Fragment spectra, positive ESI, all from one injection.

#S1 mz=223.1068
223.107 (289) = C11H15N2O3+ (precursor)
217.069 (66)
216.977 (75)
215.994 (155)
212.992 (72)
198.958 (72)
179.154 (81)
178.088 (78)
176.103 (54)
176.069 (51) = C10H10NO2+ (loss of CH5NO)
167.017 (63)
160.077 (92) = C10H10NO+ (loss of CH5NO2)
159.078 (78)
149.012 (63)
126.953 (66)
121.085 (137)
121.065 (75) = C8H9O+ (loss of C3H6N2O2)
120.080 (999) = C8H10N+ (loss of C3H5NO3)
119.047 (92)
109.091 (54)
103.051 (152) = C3H7N2O2+ (loss of C8H8O)
Interpretation: Tentative composition C11H15N2O3+. Elutes at 0.6 min.

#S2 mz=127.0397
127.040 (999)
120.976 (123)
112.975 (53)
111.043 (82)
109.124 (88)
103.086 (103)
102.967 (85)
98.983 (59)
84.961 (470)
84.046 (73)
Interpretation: Tentative composition C6H7O3+. A better scan would help confirm this. Elutes at 0.7 min.

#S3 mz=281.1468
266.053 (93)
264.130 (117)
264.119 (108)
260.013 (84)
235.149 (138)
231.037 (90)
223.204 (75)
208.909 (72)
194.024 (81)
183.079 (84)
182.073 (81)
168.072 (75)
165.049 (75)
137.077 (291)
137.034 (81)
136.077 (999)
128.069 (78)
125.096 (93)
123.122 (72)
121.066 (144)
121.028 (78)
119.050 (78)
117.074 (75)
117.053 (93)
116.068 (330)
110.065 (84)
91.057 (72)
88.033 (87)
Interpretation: Precursor loses NH3 to 264.119. Fragments with one fitting formula: 117.053 C5H9O3+. Elutes at 0.7 min.

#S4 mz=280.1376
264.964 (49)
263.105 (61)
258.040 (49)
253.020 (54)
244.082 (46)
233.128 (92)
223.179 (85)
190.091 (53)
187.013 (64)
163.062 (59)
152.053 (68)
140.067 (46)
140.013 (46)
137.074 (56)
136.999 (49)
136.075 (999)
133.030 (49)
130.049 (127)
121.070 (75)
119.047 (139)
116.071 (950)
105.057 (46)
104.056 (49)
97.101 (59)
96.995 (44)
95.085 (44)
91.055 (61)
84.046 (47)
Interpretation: Fragments with one fitting formula: 116.071 C5H10NO2+, 97.101 C7H13+, 91.055 C7H7+. Tentative formulas, best first: C15H22NO2S+ (48% of fragment height); C11H22NO7+ (46% of fragment height). Elutes at 0.7 min.

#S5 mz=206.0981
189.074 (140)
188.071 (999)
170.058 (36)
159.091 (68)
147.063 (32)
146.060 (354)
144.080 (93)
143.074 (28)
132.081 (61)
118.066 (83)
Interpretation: Tentative composition C15H12N+. Possibly formed in the source. Some main peaks are unassigned, so the spectrum may be mixed. Elutes at 1.0 min.

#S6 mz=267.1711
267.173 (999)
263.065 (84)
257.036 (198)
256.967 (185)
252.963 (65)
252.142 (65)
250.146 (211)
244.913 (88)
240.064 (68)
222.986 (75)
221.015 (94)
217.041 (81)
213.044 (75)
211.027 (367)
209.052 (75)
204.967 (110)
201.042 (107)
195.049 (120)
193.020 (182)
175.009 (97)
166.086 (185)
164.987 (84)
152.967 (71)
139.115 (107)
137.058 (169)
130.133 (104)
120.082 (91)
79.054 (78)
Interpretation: Fragments with one fitting formula: 130.133 C6H16N3+, 120.082 C8H10N+. Elutes at 1.0 min.

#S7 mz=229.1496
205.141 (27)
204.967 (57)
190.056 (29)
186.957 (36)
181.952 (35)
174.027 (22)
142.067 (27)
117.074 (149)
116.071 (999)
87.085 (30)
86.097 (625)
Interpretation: Fragments with one fitting formula: 86.097 C5H12N+. Elutes at 1.1 min.

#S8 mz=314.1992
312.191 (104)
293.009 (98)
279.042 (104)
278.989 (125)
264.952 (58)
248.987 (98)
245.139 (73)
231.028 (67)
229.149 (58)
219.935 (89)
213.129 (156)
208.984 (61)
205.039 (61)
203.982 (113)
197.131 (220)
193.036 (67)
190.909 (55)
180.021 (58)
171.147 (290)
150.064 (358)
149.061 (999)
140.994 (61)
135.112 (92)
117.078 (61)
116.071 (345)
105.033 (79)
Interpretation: Not annotated. Elutes at 1.1 min.

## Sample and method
Organism: Homo sapiens
Acquired on: impact
Clinical group: healthy
Method: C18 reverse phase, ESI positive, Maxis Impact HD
Time: day 24
Extract: ethanol-water (9:1)
Material: feces
Study: Malawi Legume Study
